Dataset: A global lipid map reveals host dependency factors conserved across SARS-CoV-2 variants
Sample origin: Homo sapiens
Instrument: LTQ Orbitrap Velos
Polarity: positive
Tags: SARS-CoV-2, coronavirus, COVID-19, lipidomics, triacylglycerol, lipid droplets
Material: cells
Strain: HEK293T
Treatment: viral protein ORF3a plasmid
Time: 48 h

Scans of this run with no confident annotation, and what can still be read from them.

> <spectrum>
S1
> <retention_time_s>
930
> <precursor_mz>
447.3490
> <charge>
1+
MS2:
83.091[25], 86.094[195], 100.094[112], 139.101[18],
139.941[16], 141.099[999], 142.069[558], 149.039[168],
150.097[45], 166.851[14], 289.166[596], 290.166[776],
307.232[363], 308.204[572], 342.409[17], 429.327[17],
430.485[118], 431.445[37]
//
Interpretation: Tentative composition C28H47O4+. A better scan would help confirm this. Much of the strong signal is not assigned to this ion.

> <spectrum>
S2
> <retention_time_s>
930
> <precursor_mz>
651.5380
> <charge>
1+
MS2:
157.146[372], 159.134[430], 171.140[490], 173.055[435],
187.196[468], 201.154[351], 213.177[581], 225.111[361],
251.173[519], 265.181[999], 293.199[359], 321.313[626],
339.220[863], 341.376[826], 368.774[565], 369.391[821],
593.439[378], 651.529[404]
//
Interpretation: Composition C43H71O4+; not identified further. A better scan would help confirm this. Much of the strong signal is not assigned to this ion.

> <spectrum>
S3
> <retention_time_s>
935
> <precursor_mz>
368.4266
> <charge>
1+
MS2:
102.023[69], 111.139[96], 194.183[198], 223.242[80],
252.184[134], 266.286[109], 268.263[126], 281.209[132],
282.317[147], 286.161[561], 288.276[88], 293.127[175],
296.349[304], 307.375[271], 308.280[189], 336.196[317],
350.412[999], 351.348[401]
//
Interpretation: Tentative composition C25H54N+. Much of the strong signal is not assigned to this ion.

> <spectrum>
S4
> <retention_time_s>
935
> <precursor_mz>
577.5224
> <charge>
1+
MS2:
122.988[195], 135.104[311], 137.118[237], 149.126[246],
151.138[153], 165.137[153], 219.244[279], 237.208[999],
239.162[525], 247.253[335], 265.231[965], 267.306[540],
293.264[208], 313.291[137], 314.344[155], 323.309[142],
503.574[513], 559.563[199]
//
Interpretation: Composition C37H69O4+; not identified further. A better scan would help confirm this. Much of the strong signal is not assigned to this ion.

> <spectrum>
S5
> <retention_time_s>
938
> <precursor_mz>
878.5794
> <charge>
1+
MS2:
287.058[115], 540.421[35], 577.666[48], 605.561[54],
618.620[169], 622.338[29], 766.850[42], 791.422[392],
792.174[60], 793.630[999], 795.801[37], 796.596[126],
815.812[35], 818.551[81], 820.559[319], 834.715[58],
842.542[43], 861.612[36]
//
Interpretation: Tentative composition C45H85NO13P+. Much of the strong signal is not assigned to this ion.

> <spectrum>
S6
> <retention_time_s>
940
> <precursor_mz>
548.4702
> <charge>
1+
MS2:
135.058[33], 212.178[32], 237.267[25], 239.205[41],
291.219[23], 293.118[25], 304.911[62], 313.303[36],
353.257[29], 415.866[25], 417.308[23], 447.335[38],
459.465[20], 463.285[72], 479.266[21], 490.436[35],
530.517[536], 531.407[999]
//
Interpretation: Tentative composition C34H62NO4+. A better scan would help confirm this. Much of the strong signal is not assigned to this ion.

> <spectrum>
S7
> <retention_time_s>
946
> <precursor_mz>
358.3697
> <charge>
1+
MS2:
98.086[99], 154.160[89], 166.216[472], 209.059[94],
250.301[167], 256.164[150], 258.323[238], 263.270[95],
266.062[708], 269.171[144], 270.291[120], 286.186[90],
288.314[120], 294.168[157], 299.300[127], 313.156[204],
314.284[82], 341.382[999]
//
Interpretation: Tentative composition C22H48NO2+. Much of the strong signal is not assigned to this ion.

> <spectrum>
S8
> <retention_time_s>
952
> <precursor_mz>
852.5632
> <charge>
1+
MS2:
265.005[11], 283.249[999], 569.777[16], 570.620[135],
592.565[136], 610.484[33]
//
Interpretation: Tentative composition C43H83NO13P+. A better scan would help confirm this.
